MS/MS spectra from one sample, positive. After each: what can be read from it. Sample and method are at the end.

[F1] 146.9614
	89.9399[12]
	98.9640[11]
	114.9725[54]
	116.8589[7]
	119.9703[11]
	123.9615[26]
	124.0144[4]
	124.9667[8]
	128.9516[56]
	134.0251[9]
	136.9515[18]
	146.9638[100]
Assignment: Reads as inorganic or metal-containing ion. RT 631 s.

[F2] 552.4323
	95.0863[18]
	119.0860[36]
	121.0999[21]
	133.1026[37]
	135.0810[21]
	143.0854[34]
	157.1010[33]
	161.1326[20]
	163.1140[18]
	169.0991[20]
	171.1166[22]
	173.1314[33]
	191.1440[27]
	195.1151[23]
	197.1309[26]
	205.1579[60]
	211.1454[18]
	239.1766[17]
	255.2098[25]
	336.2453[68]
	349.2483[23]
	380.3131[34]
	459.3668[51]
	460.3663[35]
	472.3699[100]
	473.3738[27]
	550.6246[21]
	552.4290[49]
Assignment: Small ions: 157.1010 C12H13+, 143.0854 C11H11+, 119.0860 C9H11+. RT 600 s.

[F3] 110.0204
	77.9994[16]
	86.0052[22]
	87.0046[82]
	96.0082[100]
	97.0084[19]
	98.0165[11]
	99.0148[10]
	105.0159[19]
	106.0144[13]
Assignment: Reads as magnesium adduct ion (MgC2H4N3O+). This scan alone may not settle the call. RT 682 s.

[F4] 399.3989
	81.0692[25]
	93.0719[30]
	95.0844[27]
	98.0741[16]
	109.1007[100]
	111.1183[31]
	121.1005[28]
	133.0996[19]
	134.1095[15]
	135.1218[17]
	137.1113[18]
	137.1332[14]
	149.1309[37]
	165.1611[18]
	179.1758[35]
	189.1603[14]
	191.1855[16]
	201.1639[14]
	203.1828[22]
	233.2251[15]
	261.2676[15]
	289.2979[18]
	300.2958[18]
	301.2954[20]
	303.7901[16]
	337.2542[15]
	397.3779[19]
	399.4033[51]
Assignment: Best ion formula, uncertain: C29H51+. This scan alone may not settle the call. RT 708 s.

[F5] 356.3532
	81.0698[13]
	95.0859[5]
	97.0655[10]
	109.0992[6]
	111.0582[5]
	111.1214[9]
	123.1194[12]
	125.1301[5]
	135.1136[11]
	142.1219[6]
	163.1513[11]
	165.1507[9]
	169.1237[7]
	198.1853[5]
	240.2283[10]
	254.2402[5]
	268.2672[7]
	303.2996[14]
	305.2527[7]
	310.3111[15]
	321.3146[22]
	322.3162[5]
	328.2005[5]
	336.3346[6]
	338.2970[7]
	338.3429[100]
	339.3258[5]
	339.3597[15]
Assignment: Precursor loses H2O to 338.3429, C2H6O to 310.3111. The ion is C22H46NO2+. RT 715 s.

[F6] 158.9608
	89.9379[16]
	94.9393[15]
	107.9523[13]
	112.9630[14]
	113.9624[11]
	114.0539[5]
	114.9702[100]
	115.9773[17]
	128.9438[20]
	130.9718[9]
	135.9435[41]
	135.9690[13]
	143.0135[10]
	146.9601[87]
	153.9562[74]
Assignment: Reads as inorganic or metal-containing ion. RT 680 s.

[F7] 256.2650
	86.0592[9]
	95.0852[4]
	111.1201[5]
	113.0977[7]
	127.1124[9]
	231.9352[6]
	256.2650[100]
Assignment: Best ion formula, uncertain: C16H34NO+. This scan alone may not settle the call. RT 719 s.

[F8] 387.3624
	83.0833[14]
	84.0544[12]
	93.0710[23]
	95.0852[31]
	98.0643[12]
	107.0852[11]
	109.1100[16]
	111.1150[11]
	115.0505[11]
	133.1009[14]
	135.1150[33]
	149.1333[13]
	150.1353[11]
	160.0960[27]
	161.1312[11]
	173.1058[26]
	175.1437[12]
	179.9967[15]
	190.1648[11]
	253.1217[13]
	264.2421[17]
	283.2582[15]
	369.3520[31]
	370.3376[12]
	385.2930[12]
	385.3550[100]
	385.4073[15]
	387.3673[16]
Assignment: Precursor loses H2O to 369.3520. Best ion formula, uncertain: C27H47O+. Much of the strong signal is not assigned to this ion. RT 538 s.

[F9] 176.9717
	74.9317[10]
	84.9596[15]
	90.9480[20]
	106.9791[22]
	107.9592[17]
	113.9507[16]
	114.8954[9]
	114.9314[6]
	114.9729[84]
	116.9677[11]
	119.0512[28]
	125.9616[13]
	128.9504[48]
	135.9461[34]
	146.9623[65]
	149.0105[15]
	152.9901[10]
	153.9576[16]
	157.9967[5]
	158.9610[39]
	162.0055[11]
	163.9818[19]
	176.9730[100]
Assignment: Reads as inorganic or metal-containing ion. RT 779 s.

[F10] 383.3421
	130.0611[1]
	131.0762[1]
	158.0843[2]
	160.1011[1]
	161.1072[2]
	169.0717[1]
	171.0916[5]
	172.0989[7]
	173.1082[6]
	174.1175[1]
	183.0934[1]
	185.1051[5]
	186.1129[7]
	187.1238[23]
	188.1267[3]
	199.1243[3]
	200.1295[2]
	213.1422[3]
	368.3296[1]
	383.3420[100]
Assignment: Best ion formula, uncertain: C26H43N2+. This scan alone may not settle the call. RT 556 s.

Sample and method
Organism: Homo sapiens
Acquired on: maXis
Study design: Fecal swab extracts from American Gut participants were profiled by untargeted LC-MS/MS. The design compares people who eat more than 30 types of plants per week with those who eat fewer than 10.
Sample: material: feces (swab extract); extract: 90% ethanol-water
Data set: AMG Veg 500 09222016
